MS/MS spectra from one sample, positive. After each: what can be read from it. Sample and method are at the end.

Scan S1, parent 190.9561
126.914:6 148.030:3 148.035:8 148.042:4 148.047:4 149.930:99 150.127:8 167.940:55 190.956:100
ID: Reads as inorganic or metal-containing ion. RT = 13.4 min

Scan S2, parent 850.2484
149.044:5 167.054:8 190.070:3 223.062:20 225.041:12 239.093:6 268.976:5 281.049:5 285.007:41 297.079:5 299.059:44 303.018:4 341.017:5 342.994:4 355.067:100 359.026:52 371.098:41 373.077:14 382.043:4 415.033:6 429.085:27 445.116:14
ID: Reads as siloxane background ion. RT = 13.8 min

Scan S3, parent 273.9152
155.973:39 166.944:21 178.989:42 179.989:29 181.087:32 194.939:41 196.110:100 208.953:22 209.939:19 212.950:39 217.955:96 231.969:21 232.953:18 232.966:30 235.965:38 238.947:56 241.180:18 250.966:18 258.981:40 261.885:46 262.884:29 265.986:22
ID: Reads as inorganic or metal-containing ion. RT = 13.9 min

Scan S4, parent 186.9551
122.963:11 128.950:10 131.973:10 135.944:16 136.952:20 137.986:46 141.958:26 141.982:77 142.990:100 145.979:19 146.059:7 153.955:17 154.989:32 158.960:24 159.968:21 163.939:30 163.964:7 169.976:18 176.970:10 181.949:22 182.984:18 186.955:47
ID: Reads as inorganic or metal-containing ion. RT = 13.9 min

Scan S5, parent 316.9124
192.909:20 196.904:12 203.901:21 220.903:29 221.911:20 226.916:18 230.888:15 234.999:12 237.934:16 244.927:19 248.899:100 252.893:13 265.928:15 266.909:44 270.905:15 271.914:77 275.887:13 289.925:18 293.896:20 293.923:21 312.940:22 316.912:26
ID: Reads as inorganic or metal-containing ion. RT = 13.9 min

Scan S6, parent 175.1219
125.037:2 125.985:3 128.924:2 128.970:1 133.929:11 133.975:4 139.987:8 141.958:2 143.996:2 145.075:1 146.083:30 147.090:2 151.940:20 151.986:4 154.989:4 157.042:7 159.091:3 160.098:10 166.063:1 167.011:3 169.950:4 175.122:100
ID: Ion formula probably C11H15N2+. RT = 13.9 min

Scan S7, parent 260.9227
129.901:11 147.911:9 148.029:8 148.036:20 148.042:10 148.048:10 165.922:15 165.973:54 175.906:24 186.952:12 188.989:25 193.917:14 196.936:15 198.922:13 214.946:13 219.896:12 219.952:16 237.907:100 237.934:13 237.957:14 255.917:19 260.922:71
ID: Reads as inorganic or metal-containing ion. RT = 14.0 min

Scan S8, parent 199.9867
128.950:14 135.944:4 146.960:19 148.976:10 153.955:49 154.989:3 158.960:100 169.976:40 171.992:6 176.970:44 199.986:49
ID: Reads as inorganic or metal-containing ion. RT = 14.0 min

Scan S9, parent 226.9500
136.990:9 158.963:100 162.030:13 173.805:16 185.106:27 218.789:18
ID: Reads as inorganic or metal-containing ion. RT = 13.7 min

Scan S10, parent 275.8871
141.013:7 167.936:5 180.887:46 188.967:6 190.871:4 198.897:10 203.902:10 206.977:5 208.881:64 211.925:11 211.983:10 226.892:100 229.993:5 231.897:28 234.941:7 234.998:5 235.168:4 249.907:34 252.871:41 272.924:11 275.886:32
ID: Reads as inorganic or metal-containing ion. RT = 14.0 min

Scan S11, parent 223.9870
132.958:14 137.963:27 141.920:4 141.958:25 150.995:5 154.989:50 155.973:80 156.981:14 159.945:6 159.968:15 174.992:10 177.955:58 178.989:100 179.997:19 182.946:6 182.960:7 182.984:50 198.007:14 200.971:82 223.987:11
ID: Reads as inorganic or metal-containing ion. RT = 13.9 min

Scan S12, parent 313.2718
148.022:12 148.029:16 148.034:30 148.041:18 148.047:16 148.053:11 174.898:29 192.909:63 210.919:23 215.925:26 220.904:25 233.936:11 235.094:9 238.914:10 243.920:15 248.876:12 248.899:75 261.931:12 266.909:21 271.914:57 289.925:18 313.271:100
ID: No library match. No confident formula. RT = 13.9 min

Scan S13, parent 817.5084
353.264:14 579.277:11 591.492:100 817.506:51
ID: Tentatively the lipid SQDG 32:0 (C41H78O12S, [M+Na]+). RT = 13.8 min.
Peak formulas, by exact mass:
817.506 C41H78NaO12S+ (precursor)
353.264 C19H38NaO4+

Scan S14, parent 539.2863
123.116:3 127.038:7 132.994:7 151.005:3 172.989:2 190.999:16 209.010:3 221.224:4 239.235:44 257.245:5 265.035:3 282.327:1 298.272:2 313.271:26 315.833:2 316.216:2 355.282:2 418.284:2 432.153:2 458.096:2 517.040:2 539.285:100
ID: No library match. Tentative formulas, best first: C26H43N4O6S+ (score 0.27, explains 88%). Small ions: 127.038 C6H7O3+, 123.116 C9H15+. RT = 13.9 min

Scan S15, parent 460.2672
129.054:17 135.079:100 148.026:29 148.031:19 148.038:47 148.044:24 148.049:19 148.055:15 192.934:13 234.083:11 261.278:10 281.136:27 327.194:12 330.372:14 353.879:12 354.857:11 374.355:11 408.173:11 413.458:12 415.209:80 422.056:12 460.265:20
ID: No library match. No confident formula. Precursor loses C2H7N to 415.209. Small ions: 148.038 C8H6NO2+, 135.079 C9H11O+, 129.054 C6H9O3+. RT = 13.6 min

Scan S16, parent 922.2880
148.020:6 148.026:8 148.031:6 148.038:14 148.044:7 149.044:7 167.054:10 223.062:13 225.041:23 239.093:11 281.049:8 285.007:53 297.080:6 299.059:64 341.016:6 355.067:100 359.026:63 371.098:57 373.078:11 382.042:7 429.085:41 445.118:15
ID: Reads as siloxane background ion. RT = 13.3 min

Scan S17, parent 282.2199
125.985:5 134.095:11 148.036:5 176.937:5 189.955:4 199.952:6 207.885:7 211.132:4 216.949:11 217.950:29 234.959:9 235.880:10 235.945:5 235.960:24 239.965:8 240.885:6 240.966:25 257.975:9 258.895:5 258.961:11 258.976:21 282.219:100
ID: Ion formula probably C20H28N+. Much of the strong signal is not assigned to this ion. RT = 13.9 min

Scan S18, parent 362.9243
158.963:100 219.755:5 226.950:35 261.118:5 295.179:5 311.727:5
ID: Reads as inorganic or metal-containing ion. RT = 13.8 min

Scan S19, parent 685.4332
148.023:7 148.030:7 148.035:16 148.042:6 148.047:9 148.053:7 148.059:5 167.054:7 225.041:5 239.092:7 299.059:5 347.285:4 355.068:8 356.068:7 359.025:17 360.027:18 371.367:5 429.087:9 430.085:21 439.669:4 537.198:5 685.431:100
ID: Ion formula probably C42H63NaO4P+. This ion alone may not settle the call. RT = 13.6 min

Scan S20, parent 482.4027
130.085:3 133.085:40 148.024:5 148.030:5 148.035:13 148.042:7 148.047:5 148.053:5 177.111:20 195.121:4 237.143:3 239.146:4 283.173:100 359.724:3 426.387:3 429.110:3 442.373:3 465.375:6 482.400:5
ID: Ion C25H56NO7+, likely [M+NH4]+ of C25H52O7; structure open. RT = 13.6 min.
Ranked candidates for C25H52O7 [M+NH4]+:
CCCCCCCCCCCCCOCCOCCOCCOCCOCCOCCO, p=0.24
CCCCCCCCCCCC(C)OCCOCCOCCOCCOCCOCCO (in silico), p=0.08
none of these, p=0.68
Peak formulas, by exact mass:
482.400 C25H56NO7+ (precursor)
465.375 C25H53O7+ (loss of NH3)
283.173 C12H27O7+ (loss of C13H29N)

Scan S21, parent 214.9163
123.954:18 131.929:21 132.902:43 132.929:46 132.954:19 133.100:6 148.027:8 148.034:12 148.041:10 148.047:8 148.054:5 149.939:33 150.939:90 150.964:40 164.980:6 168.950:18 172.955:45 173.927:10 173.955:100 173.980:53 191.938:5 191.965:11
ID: Reads as inorganic or metal-containing ion. RT = 13.9 min

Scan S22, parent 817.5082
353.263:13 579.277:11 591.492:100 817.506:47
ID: Tentatively the lipid SQDG 32:0 (C41H78O12S, [M+Na]+). RT = 13.4 min.
Peak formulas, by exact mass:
817.506 C41H78NaO12S+ (precursor)
591.492 C35H68NaO5+
579.277 C25H48NaO11S+
353.263 C19H38NaO4+

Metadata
Listed for the study as a whole: Synechococcus, environmental samples
Acquired on: Orbitrap Fusion
Preparation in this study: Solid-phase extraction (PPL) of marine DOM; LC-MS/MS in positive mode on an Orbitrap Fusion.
Material: marine DOM (PPL extract)
Method: positive mode MS2, Orbitrap Fusion
Dataset: DOM Interlab-LCMS 2021 - lab20
Tags: DOM, Inter-Lab study
